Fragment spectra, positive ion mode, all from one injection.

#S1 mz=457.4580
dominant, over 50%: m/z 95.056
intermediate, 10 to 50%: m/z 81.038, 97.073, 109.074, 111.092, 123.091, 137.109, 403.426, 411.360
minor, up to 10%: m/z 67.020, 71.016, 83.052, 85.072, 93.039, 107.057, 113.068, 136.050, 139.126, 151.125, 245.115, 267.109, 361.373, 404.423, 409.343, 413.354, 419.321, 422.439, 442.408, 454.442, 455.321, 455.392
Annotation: Losses from the precursor: 3 H2O to 403.426. Small ions: 123.091 C7H11N2+, 111.092 C6H11N2+. It comes off at 439 s.

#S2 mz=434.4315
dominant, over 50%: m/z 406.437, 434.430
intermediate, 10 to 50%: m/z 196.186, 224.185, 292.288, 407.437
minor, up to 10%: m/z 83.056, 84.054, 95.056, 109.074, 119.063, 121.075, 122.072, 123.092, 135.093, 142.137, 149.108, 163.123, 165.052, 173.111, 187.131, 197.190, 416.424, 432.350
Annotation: Losses from the precursor: CO to 406.437. Small ions: 163.123 C10H15N2+. It comes off at 445 s.

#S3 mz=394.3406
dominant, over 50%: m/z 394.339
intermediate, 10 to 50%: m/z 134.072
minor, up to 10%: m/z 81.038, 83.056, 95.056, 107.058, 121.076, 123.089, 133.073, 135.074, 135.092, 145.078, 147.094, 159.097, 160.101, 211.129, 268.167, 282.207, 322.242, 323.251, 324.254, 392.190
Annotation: Small ions: 135.092 C8H11N2+, 121.076 C7H9N2+. It comes off at 437 s.

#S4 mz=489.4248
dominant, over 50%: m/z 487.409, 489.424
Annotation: Tentative formulas, best first: C31H57N2S+ 0.12. It comes off at 459 s.

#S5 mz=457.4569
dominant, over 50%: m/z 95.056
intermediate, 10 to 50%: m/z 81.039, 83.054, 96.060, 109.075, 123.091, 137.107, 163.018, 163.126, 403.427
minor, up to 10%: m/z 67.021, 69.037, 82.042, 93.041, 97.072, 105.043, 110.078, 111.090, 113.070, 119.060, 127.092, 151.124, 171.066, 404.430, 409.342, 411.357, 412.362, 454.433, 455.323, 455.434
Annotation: Small ions: 137.107 C8H13N2+, 123.091 C7H11N2+, 119.060 C7H7N2+. It comes off at 441 s.

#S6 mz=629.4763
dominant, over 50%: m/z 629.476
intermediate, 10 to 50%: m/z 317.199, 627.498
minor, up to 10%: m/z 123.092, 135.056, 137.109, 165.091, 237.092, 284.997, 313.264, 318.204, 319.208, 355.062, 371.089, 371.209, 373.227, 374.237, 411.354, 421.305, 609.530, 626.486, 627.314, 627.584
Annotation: Small ions: 165.091 C10H13O2+, 123.092 C7H11N2+. It comes off at 456 s.

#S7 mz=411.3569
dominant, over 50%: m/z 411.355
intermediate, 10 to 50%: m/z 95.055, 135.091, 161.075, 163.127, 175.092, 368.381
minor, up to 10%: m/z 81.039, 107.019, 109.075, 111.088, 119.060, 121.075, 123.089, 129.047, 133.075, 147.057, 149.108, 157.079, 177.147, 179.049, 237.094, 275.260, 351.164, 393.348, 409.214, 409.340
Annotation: Small ions: 135.091 C8H11N2+, 119.060 C7H7N2+. It comes off at 470 s.

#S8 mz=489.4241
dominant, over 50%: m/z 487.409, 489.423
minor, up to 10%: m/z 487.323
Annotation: Tentative formulas, best first: C31H57N2S+ 0.34. It comes off at 456 s.

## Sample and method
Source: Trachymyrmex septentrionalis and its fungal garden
MS platform: impact HD
This injection: material: fungus garden; extract: dichloromethane:methanol 2:1; latitude and longitude as deposited: 39.71 N, 74.66 W; chamber: top
Project: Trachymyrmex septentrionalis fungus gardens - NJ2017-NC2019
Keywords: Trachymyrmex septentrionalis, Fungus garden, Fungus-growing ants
